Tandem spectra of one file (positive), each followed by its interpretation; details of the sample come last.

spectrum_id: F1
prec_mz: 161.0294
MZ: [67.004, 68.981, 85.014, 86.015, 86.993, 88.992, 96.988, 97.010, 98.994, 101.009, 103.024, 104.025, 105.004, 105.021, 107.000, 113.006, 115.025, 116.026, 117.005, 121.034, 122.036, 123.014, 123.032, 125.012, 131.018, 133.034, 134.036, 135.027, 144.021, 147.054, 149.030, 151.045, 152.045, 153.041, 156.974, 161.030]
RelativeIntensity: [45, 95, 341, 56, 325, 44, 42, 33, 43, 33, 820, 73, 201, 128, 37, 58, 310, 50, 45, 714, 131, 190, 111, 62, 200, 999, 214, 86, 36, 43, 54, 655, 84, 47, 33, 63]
Reads as magnesium adduct ion (MgC4H9O5+). Confidence 0.82. It comes off at 0.2 min.

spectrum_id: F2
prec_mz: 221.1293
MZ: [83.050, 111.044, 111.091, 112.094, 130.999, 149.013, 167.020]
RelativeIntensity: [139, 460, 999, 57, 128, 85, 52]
Fragments with one fitting formula: 111.091 C6H11N2+. Ranked ion formulas (unconfirmed): C12H17N2O2+ 0.34. It comes off at 1.2 min.

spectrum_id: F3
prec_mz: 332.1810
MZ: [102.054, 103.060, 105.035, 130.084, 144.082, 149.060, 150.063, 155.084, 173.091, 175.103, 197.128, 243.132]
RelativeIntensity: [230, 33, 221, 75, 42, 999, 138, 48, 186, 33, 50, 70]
C14H26N3O6+; most likely C14H25N3O6 as [M+H]+. No structure assigned. This scan alone may not settle the call. Confidence 0.83. It comes off at 1.2 min.

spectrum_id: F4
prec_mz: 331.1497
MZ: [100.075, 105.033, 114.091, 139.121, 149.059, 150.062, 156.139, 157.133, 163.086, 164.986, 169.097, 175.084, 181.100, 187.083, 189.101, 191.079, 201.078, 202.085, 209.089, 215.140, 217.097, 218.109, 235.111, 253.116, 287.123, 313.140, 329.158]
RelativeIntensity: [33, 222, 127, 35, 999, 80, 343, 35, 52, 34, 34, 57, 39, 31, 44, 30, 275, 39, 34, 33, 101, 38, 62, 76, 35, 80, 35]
Ranked ion formulas (unconfirmed): C14H23N2O7+ 0.72. Top candidate: [M+H]+ of C14H22N2O7. Assuming C14H23N2O7+: assigned ions: 156.139 C9H18NO+, 149.059 C9H9O2+. It comes off at 0.6 min.

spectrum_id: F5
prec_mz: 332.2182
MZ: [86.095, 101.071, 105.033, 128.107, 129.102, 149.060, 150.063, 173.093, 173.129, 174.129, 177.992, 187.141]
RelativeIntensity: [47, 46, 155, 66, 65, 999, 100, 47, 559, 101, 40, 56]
C15H30N3O5+; most likely C15H29N3O5 as [M+H]+. No structure assigned. This scan alone may not settle the call. Confidence 0.86. It comes off at 2.6 min.
Structure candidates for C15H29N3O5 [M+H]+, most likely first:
  7% Thr-Val-Ile, CCC(C)C(NC(=O)C(NC(=O)C(N)C(C)O)C(C)C)C(=O)O
  3% Thr-Val-Leu, CC(C)CC(NC(=O)C(NC(=O)C(N)C(C)O)C(C)C)C(=O)O
  90% not listed

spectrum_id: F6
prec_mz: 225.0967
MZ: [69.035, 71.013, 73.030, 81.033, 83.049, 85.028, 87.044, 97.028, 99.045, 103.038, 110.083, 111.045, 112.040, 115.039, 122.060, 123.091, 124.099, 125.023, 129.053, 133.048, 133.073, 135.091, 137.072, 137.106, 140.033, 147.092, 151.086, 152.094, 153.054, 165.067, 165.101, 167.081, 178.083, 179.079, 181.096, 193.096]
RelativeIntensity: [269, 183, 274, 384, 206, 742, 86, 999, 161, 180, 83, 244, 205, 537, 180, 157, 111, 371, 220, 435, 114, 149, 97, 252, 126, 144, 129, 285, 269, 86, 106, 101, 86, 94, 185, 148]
Tentative composition C8H17O7+. Confidence 0.79. It comes off at 0.3 min.
Structure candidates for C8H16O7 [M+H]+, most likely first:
  9% 2,6-bis(hydroxymethyl)-2-methoxyoxane-3,4,5-triol, COC1(CO)OC(CO)C(O)C(O)C1O
  5% 2-(1,2-dihydroxyethyl)-6-methoxyoxane-3,4,5-triol, COC1OC(C(O)CO)C(O)C(O)C1O
  86% not listed

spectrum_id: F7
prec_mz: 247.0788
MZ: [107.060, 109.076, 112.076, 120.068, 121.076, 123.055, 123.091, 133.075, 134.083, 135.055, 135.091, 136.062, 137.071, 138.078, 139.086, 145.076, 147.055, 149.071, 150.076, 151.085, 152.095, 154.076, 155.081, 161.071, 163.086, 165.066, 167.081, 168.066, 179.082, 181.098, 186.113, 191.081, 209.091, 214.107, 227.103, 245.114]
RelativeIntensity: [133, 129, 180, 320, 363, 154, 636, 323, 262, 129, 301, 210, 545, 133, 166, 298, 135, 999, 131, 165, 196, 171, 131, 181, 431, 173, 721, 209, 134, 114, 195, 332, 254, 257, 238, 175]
Tentative composition C8H16NaO7+. This ion alone may not settle the call. Much of the strong signal is not assigned to this ion. It comes off at 0.3 min.

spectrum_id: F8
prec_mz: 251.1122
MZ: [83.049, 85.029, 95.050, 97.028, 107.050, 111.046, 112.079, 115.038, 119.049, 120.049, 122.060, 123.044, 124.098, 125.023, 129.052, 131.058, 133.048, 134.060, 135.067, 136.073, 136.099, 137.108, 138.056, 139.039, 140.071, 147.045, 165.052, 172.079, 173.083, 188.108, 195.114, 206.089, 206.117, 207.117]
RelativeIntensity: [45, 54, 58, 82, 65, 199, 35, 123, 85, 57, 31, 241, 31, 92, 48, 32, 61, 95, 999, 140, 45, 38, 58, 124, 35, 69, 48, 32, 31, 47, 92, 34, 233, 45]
Fragments with one fitting formula: 138.056 C7H8NO2+, 115.038 C5H7O3+, 95.050 C6H7O+, 85.029 C4H5O2+. It comes off at 0.4 min.

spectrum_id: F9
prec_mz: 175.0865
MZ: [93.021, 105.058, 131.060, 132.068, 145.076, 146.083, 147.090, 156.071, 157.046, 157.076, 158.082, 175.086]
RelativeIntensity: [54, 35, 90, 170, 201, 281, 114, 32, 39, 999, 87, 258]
Losses from the precursor: H2O to 157.076, CH2O to 145.076. C10H11N2O+; most likely C10H10N2O as [M+H]+. No structure assigned. Confidence 0.87. It comes off at 1.3 min.
Structure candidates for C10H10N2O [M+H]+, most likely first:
  15% 2,3-dihydro-1H-pyrrolo[1,2-a]benzimidazol-2-ol, OC1Cc2nc3ccccc3n2C1
  4% 3-(1H-benzimidazol-2-yl)prop-2-en-1-ol, OCC=Cc1nc2ccccc2[nH]1
  81% not listed

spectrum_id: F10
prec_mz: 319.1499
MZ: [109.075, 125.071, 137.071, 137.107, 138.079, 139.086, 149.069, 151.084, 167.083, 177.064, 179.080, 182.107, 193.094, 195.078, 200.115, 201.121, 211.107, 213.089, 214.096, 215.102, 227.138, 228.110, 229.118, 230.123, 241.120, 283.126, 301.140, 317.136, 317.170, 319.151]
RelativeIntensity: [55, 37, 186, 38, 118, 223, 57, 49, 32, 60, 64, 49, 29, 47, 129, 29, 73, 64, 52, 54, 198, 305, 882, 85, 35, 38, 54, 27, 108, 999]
Losses from the precursor: C6H12O6 to 139.086. Ranked ion formulas (unconfirmed): C13H23N2O7+ 0.77. Top candidate: [M+H]+ of C13H22N2O7. Assuming C13H23N2O7+: main product ions: 229.118 C10H17N2O4+, 227.138 C11H19N2O3+, 139.086 C7H11N2O+, 137.071 C7H9N2O+. It comes off at 0.2 min.

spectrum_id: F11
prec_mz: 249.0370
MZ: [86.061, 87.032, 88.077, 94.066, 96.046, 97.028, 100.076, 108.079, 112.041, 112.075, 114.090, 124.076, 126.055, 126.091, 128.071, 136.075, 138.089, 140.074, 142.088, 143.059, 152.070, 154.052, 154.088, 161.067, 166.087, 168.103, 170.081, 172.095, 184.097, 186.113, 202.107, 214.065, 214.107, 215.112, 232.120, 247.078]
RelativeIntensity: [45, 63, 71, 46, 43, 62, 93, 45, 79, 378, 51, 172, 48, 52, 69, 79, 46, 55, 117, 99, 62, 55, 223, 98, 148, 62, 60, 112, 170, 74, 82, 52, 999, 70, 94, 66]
Fragments with one fitting formula: 100.076 C5H10NO+. It comes off at 0.3 min.

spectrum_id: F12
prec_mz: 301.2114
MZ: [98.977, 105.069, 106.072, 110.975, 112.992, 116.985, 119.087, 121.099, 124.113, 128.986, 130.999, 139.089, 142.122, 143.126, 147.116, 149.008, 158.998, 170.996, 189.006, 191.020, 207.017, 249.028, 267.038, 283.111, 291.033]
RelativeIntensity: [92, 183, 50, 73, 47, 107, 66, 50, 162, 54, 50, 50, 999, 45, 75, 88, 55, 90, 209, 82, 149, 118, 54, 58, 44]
Fragments with one fitting formula: 147.116 C11H15+, 124.113 C8H14N+, 105.069 C8H9+. Ranked ion formulas (unconfirmed): C15H29N2O4+ 0.08. It comes off at 3.3 min.

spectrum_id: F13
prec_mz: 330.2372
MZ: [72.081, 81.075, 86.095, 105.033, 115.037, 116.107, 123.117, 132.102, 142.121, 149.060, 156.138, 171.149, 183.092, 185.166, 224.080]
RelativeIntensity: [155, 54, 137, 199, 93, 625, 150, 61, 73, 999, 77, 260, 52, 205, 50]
Tentative composition C16H32N3O4+. This scan alone may not settle the call. Confidence 0.75. It comes off at 3.3 min.
Structure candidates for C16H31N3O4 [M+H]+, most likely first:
  10% Val-Val-Ile, CCC(C)C(NC(=O)C(NC(=O)C(N)C(C)C)C(C)C)C(=O)O
  6% Val-Val-Leu, CC(C)CC(NC(=O)C(NC(=O)C(N)C(C)C)C(C)C)C(=O)O
  84% not listed

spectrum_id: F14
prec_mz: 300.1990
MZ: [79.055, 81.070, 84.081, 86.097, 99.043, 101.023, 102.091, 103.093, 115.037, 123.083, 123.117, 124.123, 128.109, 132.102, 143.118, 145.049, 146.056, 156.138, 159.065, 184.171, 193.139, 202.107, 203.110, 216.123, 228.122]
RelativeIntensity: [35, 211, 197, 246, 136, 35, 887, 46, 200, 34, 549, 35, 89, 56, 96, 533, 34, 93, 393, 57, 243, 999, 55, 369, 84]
Reads as magnesium adduct ion (MgC12H31NO4Na+). Confidence 0.56. It comes off at 3.5 min.

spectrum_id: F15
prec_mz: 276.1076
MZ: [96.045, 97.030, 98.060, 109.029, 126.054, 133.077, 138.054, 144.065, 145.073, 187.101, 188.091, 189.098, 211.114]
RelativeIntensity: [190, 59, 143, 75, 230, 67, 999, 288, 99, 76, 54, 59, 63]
Losses from the precursor: C5H8O4 to 144.065, C6H12O6 to 96.045. Fragments with one fitting formula: 144.065 C6H10NO3+, 96.045 C5H6NO+. It comes off at 0.5 min.

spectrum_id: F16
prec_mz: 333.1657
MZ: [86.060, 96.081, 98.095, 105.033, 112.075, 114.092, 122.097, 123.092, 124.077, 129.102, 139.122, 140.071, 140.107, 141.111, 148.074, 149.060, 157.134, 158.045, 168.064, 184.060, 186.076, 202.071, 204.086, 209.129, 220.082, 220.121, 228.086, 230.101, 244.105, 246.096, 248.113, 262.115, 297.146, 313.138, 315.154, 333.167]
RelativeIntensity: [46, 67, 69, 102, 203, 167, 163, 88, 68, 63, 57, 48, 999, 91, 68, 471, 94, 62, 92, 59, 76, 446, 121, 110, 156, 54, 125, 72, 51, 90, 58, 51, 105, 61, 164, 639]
Losses from the precursor: H2O to 315.154. Tentative composition C14H25N2O7+. Confidence 0.66. It comes off at 0.4 min.

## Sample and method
Source given for the study: food metagenome
Instrument: maXis
Study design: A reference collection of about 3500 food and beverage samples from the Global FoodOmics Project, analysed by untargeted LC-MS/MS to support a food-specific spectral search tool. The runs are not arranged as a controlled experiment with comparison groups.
This injection: extract: ethanol; material: food and beverage; method: C18 RP-UHPLC, Bruker maXis Impact Q-TOF, positive mode LC-MS/MS
Dataset: Global Foodomics dataset 3500
